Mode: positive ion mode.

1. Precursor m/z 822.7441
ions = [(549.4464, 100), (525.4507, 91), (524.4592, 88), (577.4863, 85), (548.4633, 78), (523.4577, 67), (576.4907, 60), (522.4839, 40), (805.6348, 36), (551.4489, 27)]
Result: Composition C51H98NO6+; not identified further. The selected precursor is its M+2 isotope peak. Retention 1631 s.

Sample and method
Source: Homo sapiens
Instrument: LTQ Velos ETD
Method: LC-MS/MS lipidomics positive mode
Material: blood plasma
Clinical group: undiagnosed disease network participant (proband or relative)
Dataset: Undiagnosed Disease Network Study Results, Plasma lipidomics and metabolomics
